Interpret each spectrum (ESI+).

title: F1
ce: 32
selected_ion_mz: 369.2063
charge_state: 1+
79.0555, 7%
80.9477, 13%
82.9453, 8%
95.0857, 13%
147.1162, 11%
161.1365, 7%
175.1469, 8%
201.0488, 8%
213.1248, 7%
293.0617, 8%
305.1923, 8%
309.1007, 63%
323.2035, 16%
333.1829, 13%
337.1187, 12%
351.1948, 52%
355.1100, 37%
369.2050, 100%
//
Ion formula C23H29O4+; adduct and structure open. This scan alone may not settle the call. Elutes at 13.9 min.

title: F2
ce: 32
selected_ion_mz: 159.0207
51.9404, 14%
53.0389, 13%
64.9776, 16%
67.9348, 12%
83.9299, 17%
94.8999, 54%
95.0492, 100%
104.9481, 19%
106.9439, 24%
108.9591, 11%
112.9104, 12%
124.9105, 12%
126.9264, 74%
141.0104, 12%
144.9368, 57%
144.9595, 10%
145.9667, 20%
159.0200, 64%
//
Best ion formula, uncertain: C6H8O3P+. May be an in-source fragment. Much of the strong signal is not assigned to this ion. The spectrum may be mixed. Elutes at 13.9 min.

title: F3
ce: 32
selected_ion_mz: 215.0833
57.0702, 22% C4H9+
84.9594, 5%
91.0541, 6% C7H7+
95.0493, 15%
99.0803, 6%
141.0096, 2%
152.9284, 3%
159.0208, 100% C6H8O3P+
168.9253, 8%
182.9400, 8%
186.9344, 5%
187.0239, 3%
189.0154, 4%
200.9511, 9%
201.0445, 2%
215.0845, 8% C10H16O3P+ (precursor)
//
Ion C10H16O3P+, likely [M+H]+ of C10H15O3P; structure open. The spectrum may be mixed. Elutes at 14.0 min.
Ranked candidates for C10H15O3P [M+H]+: tert-butyl(phenoxy)phosphinic acid, CC(C)(C)P(=O)(O)Oc1ccccc1: 0.16 | (2-tert-butylphenyl) dihydrogen phosphite, CC(C)(C)c1ccccc1OP(O)O: 0.04 | none of these: 0.80

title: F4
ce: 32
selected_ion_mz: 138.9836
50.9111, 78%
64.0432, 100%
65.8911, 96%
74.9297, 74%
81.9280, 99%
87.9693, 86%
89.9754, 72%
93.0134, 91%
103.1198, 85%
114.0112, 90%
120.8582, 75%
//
Likely inorganic or metal-containing ion. The spectrum may be mixed. Elutes at 14.1 min.

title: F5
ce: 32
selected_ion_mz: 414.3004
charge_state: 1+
76.0394, 69% C2H6NO2+
95.0858, 31% C7H11+
107.0852, 31% C8H11+
109.1013, 29% C8H13+
119.0856, 28% C9H11+
121.1017, 26% C9H13+
135.1168, 33% C10H15+
147.1171, 45% C11H15+
149.1327, 34% C11H17+
158.0821, 36% C7H12NO3+
161.1333, 48% C12H17+
175.1487, 59% C13H19+
189.1628, 23%
201.1645, 71% C15H21+
215.1827, 45%
302.1435, 53%
321.2556, 42%
339.2716, 100%
//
Ion formula C26H40NO3+; adduct and structure open. Class: Steroids and steroid derivatives. Elutes at 14.1 min.

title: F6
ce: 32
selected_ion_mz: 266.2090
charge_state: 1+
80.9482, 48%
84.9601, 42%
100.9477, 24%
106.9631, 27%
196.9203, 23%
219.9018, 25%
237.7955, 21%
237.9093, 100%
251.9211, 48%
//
Ion formula C14H29NNaO2+; adduct and structure open. This ion alone may not settle the call. Much of the strong signal is not assigned to this ion. Elutes at 14.2 min.

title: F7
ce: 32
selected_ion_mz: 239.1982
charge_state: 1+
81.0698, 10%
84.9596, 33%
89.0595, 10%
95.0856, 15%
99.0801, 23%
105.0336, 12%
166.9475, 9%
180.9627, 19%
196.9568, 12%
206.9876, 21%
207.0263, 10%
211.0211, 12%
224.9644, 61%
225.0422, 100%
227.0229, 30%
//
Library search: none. Formula: undetermined. Low-mass fragments fit 89.0595 C4H9O2+. The spectrum may be mixed. Elutes at 14.2 min.

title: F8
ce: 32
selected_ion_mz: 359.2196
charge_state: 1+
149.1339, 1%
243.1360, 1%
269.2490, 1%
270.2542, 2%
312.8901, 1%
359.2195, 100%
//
Best ion formula, uncertain: C20H32NaO4+. Elutes at 14.2 min.

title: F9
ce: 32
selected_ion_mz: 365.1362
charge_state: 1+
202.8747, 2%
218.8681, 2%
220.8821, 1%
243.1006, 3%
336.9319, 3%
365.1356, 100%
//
Ion formula C20H22NaO5+; adduct and structure open. This ion alone may not settle the call. Elutes at 14.2 min.

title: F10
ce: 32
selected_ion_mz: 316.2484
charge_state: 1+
57.0702, 27% C4H9+
70.0654, 20% C4H8N+
71.0857, 19% C5H11+
74.0597, 5% C3H8NO+
79.0739, 6%
85.1014, 12% C6H13+
88.0395, 41% C3H6NO2+
88.0757, 62% C4H10NO+
102.0550, 5% C4H8NO2+
102.0913, 9% C5H12NO+
106.0865, 100% C4H12NO2+
130.0502, 8% C5H8NO3+
134.0812, 7% C5H12NO3+
148.0597, 9% C5H10NO4+
187.1125, 6%
188.1147, 12%
256.2643, 5%
298.3102, 20%
//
Best ion formula, uncertain: C17H34NO4+. The spectrum may be mixed. Elutes at 14.5 min.

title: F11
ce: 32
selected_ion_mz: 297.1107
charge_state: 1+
73.0465, 2%
84.9594, 1%
95.0851, 1%
142.9120, 2%
142.9387, 71% CH4O2PS2+
225.0432, 2%
253.8658, 4%
265.0187, 4%
266.9982, 3%
268.8205, 4%
279.2291, 2%
281.0512, 8%
283.0293, 14%
285.0488, 2%
297.1111, 100% C12H26O2PS2+ (precursor)
//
Best ion formula, uncertain: C12H26O2PS2+. Elutes at 14.5 min.
Ranked candidates for C12H25O2PS2 [M+H]+: CCCCCC(C)C1OP(=S)(S)OCC1(C)C: 0.22 | CCCCSP1(=S)OCC(CC)C(CCC)O1: 0.06 | none of these: 0.72

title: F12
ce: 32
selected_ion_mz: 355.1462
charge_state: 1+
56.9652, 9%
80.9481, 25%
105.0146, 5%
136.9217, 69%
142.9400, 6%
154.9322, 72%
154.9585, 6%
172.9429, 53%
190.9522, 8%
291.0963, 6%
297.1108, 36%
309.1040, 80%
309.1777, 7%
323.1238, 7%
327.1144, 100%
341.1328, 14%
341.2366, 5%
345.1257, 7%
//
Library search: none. Formula: undetermined. Mass differences fit C2H4 to 327.1144, C2H6O to 309.1040. Elutes at 14.5 min.

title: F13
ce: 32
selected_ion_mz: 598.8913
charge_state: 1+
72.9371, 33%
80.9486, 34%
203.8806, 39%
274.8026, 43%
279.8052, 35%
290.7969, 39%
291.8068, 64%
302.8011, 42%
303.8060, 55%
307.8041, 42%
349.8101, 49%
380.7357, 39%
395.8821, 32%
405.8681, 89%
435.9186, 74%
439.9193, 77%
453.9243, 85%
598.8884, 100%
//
Likely inorganic or metal-containing ion. Elutes at 14.5 min.

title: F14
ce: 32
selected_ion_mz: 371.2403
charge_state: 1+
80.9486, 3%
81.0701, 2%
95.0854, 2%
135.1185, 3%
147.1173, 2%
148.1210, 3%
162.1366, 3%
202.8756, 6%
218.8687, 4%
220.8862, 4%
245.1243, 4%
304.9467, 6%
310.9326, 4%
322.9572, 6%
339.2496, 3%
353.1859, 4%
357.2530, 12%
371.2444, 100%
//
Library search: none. Formula: undetermined. Low-mass fragments fit 147.1173 C11H15+, 95.0854 C7H11+, 81.0701 C6H9+. Elutes at 14.5 min.

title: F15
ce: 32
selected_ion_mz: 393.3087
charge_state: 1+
80.9484, 4%
126.0529, 28% C4H9NNaO2+
247.7945, 2%
258.1501, 3%
268.2641, 19% C17H34NO+
290.2447, 33%
335.3029, 33% C19H40N2NaO+
393.3083, 100% C21H42N2NaO3+ (precursor)
//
Best ion formula, uncertain: C21H42N2NaO3+. Class: Carboxylic acids and derivatives. Elutes at 14.7 min.

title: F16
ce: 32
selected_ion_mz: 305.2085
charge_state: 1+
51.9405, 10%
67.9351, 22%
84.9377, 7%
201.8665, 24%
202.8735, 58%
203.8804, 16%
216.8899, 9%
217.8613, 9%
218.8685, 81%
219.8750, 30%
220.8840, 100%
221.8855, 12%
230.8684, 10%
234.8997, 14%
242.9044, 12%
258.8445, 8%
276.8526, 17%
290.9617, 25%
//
Ion formula C17H30NaO3+; adduct and structure open. This ion alone may not settle the call. Much of the strong signal is not assigned to this ion. The spectrum may be mixed. Elutes at 14.8 min.

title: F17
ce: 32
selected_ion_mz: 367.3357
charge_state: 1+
55.0039, 8%
80.9479, 24%
81.0699, 21% C6H9+
83.0855, 11% C6H11+
95.0857, 18% C7H11+
97.1008, 8% C7H13+
117.0687, 7%
133.1009, 21% C10H13+
145.1018, 25% C11H13+
147.1176, 14% C11H15+
153.0545, 7%
159.1174, 30% C12H15+
173.1319, 11% C13H17+
199.1466, 9%
242.1872, 8%
335.1893, 13%
338.9268, 9%
367.3364, 100% C27H43+ (precursor)
//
Tentatively 4beta-hydroxy-cholesterol (LMST01010014), CC(C)CCCC(C)C1CCC2C3CC=C4C(O)C(O)CCC4(C)C3CCC12C or a related isomer (C27H46O2, [M+H-2H2O]+). Class: Steroids and steroid derivatives. Elutes at 14.9 min.
Ranked candidates for C27H46O2 [M+H-2H2O]+: 4beta-hydroxy-cholesterol (LMST01010014), CC(C)CCCC(C)C1CCC2C3CC=C4C(O)C(O)CCC4(C)C3CCC12C: 0.21 | 7alpha-Hydroxycholesterol, CC(C)CCCC(C)C1CCC2C3C(O)C=C4CC(O)CCC4(C)C3CCC12C: 0.12 | CC(C)CCCC(C)C1(O)CCC2C3CC=C4CC(O)CCC4(C)C3CCC21C: 0.10 | CC(C)CCCC(C)C1CCC2C3C=CC4(O)CC(O)CCC4(C)C3CCC12C: 0.07 | CC(C)CCCC(C)C1CCC2C3CC(O)C4=CC(O)CCC4(C)C3CCC12C: 0.06 | none of these: 0.44

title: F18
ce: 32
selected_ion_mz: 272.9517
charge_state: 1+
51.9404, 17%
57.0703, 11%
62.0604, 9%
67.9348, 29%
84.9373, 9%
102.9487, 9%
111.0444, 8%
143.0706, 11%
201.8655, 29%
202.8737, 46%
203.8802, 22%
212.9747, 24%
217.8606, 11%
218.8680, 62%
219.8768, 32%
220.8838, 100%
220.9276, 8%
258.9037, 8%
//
Likely inorganic or metal-containing ion. The spectrum may be mixed. Elutes at 14.9 min.

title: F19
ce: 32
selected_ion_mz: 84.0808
53.0027, 1%
55.0546, 6% C4H7+
56.0498, 34% C3H6N+
56.9651, 9%
57.0701, 1%
67.0544, 1% C5H7+
69.0575, 3%
71.9520, 28%
84.0807, 100% C5H10N+ (precursor)
//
Best ion formula, uncertain: C5H10N+. The call may need more than this one scan. The spectrum may be mixed. Elutes at 15.0 min.
Ranked candidates for C5H9N [M+H]+: Pentanenitrile, CCCCC#N: 0.17 | 1,2,3,6-Tetrahydropyridine, C1=CCNCC1: 0.03 | none of these: 0.80

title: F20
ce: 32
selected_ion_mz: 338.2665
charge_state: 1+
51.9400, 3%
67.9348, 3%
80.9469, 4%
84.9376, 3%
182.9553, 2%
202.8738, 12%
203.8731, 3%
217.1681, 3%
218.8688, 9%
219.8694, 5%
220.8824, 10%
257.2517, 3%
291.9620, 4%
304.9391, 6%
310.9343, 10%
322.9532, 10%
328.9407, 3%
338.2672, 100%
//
Ion formula C18H37NNaO3+; adduct and structure open. This ion alone may not settle the call. Elutes at 15.1 min.

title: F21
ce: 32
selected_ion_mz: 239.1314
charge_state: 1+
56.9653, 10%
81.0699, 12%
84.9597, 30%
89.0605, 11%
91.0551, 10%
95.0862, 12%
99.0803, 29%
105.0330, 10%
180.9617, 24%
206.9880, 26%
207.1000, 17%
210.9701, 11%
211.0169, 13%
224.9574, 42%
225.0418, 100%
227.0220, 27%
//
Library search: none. Formula: undetermined. Low-mass fragments fit 81.0699 C6H9+. The spectrum may be mixed. Elutes at 15.2 min.

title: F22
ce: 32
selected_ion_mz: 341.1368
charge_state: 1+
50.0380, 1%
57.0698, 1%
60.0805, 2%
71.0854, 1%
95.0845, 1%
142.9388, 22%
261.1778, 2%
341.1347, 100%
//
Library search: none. Formula: undetermined. Low-mass fragments fit 60.0805 C3H10N+, 57.0698 C4H9+. Elutes at 15.3 min.

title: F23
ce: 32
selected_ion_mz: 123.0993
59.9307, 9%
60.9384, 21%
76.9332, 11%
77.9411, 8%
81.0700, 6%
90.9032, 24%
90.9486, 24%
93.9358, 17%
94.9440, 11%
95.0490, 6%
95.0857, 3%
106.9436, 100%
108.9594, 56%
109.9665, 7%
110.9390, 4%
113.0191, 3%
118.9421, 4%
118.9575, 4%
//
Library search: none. Formula: undetermined. The spectrum may be mixed. Elutes at 15.3 min.

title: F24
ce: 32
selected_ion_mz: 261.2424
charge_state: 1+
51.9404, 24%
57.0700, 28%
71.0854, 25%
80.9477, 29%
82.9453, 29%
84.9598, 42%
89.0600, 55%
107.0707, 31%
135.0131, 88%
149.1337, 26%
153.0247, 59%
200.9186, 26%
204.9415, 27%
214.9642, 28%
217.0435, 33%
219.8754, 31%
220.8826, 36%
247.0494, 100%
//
Best ion formula, uncertain: C15H33O3+. The call may need more than this one scan. The spectrum may be mixed. Elutes at 15.3 min.

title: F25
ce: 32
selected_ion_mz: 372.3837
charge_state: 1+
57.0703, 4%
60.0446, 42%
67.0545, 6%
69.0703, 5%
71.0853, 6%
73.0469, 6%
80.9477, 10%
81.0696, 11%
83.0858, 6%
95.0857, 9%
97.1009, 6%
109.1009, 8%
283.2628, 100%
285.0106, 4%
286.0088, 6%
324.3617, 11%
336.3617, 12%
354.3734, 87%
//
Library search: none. Candidate ion formulas, none certain: C23H50NO2+ 0.97. The first would be C23H49NO2 as [M+H]+. If C23H50NO2+: fragments: 354.3734 C23H48NO+, 109.1009 C8H13+, 97.1009 C7H13+, 95.0857 C7H11+, 83.0858 C6H11+, 81.0696 C6H9+, 71.0853 C5H11+, 69.0703 C5H9+, 67.0545 C5H7+, 60.0446 C2H6NO+, 57.0703 C4H9+. Mass differences fit H2O to 354.3734, 2 H2O to 336.3617. Elutes at 15.3 min.

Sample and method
Organism: Homo sapiens
Instrument: Thermo Q Exactive HF-X Orbitrap
Preparation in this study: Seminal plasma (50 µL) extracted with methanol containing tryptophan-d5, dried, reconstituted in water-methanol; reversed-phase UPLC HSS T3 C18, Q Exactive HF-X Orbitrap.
Material: seminal plasma
Birth outcome: Not-live birth
Clinical group: low semen quality
Run details: seminal quality: LSQ
Data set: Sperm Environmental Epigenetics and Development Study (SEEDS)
